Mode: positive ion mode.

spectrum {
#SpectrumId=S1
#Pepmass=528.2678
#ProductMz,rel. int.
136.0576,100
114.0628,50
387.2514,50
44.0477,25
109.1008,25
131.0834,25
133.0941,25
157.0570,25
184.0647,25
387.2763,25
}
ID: Neutral losses: C2H8NO4P to 387.2514. Low-mass fragments fit 109.1008 C8H13+. Elutes at 2.8 min.

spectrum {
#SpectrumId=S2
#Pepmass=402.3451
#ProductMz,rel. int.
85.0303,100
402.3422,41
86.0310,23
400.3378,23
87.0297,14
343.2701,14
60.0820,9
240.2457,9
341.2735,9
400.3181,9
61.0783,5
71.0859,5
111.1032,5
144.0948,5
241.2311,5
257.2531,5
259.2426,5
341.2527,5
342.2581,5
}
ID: Neutral losses: C3H9N to 343.2701. Low-mass fragments fit 60.0820 C3H10N+. Elutes at 2.8 min.

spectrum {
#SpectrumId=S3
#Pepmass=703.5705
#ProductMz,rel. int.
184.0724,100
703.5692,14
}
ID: Tentatively the lipid SM 34:2;O2 (C39H77N2O6P, [M+H]+). What was isolated is the M+2 isotope of that ion. Elutes at 2.8 min.

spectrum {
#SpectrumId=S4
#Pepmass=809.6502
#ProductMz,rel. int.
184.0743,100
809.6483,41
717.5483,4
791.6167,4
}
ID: Probably SM 42:4;O2, C47H89N2O6P, as [M+H]+. Elutes at 2.8 min.

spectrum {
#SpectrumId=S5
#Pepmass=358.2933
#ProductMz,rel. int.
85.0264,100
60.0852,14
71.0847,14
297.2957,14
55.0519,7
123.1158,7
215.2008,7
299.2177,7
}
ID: The ion is C20H40NO4+. A better scan would help confirm this. Some main peaks are unassigned, so the spectrum may be mixed. Elutes at 2.8 min.

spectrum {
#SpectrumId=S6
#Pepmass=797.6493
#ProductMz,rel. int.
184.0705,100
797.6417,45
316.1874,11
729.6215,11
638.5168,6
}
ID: Ion formula probably C46H90N2O6P+. Elutes at 2.8 min.

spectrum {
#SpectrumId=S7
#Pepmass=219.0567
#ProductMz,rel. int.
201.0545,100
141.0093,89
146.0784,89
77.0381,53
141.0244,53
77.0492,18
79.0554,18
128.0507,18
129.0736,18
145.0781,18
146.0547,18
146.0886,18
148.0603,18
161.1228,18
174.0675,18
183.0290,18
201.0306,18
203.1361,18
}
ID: Neutral losses: C6H6 to 141.0093. Low-mass fragments fit 79.0554 C6H7+. Elutes at 2.8 min.

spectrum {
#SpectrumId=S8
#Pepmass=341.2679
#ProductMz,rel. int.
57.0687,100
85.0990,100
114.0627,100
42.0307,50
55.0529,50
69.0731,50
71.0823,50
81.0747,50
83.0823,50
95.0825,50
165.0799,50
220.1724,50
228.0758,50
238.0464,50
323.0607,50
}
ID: Ion formula probably C20H37O4+. This ion alone may not settle the call. Some main peaks are unassigned, so the spectrum may be mixed. Elutes at 2.9 min.

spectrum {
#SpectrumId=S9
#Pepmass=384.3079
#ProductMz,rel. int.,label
85.0277,100,C4H5O2+
60.0765,20,
116.0705,20,C5H10NO2+
218.1192,20,
}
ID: Tentatively the lipid CAR 15:1 (C22H42NO4, [M]+). Elutes at 2.9 min.

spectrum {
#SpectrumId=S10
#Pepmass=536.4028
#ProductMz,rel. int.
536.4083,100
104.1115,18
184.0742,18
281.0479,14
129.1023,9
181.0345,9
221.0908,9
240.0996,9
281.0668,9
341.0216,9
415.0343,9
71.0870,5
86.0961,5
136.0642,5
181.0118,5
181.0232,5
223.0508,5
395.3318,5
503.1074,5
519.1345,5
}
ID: Ion formula probably C28H59NO6P+. A better scan would help confirm this. Elutes at 2.9 min.

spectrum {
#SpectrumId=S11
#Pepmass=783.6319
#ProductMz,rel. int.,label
184.0761,100,C12H10NO+
783.6382,61,precursor
689.5427,19,
262.0534,12,
689.5759,12,
86.0961,6,C5H12N+
262.0374,6,
612.4307,6,
725.5464,6,
765.5970,6,
765.6553,6,
}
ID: Ion formula probably C45H88N2O6P+. Elutes at 2.9 min.

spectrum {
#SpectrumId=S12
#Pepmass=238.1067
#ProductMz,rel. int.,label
120.0802,100,C8H10N+ phenylalanine immonium
103.0518,17,
}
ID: Likely N-lactoyl-phenylalanine, CC(O)C(=O)NC(Cc1ccccc1)C(=O)O (C12H15NO4, [M+H]+). Class: Carboxylic acids and derivatives. A better scan would help confirm this. Elutes at 2.9 min.
Structure candidates for C12H15NO4 [M+H]+, most likely first: N-lactoyl-phenylalanine, CC(O)C(=O)NC(Cc1ccccc1)C(=O)O (0.86); other (0.14)

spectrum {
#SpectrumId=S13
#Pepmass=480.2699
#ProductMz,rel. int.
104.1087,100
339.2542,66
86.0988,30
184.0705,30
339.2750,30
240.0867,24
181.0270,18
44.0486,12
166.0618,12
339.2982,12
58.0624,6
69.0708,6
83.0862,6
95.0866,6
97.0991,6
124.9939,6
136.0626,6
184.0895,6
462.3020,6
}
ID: Neutral losses: C2H8NO4P to 339.2542. Low-mass fragments fit 95.0866 C7H11+, 83.0862 C6H11+, 69.0708 C5H9+, 44.0486 C2H6N+. The spectrum may be mixed. Elutes at 2.9 min.

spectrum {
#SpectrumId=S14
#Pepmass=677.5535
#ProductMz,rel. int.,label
184.0762,100,C12H10NO+
677.5478,17,
185.0785,5,
}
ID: Probably SM 32:0;O2, C37H77N2O6P, as [M+H]+. Elutes at 2.9 min.

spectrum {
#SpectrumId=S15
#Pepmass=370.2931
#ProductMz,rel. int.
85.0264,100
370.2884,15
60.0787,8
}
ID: Ion formula probably C21H40NO4+. A better scan would help confirm this. Some main peaks are unassigned, so the spectrum may be mixed. Elutes at 2.9 min.

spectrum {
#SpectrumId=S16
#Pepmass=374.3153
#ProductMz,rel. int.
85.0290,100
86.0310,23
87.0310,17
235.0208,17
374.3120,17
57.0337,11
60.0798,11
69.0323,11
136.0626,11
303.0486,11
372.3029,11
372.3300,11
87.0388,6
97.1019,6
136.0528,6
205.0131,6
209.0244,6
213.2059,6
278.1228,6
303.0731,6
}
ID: Low-mass fragments fit 97.1019 C7H13+, 85.0290 C4H5O2+, 60.0798 C3H10N+, 57.0337 C3H5O+. Elutes at 2.9 min.

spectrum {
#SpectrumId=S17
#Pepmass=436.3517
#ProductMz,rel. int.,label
436.3572,100,precursor
125.0002,25,C2H6O4P+
86.0949,21,C5H12N+
184.0743,19,
60.0820,4,C3H10N+
434.3166,4,
434.3459,4,
71.0823,2,
114.0613,2,
166.0582,2,
186.0758,2,
44.0477,1,
71.0704,1,
80.9470,1,
98.9858,1,
104.0471,1,
104.0987,1,
126.9987,1,
166.0654,1,
185.0708,1,
434.3664,1,
}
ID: Tentatively 2-[hydroxy(octadecoxy)phosphoryl]oxyethyl-trimethylazanium, CCCCCCCCCCCCCCCCCCOP(=O)([O-])OCC[N+](C)(C)C or a related isomer (C23H50NO4P, [M+H]+). Class: Organonitrogen compounds. Elutes at 2.9 min.
Structure candidates for C23H50NO4P [M+H]+, most likely first: 2-[hydroxy(octadecoxy)phosphoryl]oxyethyl-trimethylazanium, CCCCCCCCCCCCCCCCCCOP(=O)([O-])OCC[N+](C)(C)C (0.57); other (0.43)

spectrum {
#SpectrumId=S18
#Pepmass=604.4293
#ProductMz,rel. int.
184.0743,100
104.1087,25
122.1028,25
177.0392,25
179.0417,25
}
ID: Probably PC O-24:2, C32H62NO7P, as [M+H]+. The spectrum may be mixed. Elutes at 2.9 min.

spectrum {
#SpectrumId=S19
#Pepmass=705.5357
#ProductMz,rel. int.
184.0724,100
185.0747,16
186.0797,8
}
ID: Ion formula probably C39H75N2NaO5P+. This ion alone may not settle the call. Elutes at 2.9 min.

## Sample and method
Organism or sample type: Homo sapiens
Mass spectrometer: ABI Sciex 6600 TripleTOF
Study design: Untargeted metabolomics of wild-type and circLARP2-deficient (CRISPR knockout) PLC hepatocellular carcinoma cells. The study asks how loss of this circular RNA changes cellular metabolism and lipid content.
Genotype: wild type
Material: Cultured cells
Strain: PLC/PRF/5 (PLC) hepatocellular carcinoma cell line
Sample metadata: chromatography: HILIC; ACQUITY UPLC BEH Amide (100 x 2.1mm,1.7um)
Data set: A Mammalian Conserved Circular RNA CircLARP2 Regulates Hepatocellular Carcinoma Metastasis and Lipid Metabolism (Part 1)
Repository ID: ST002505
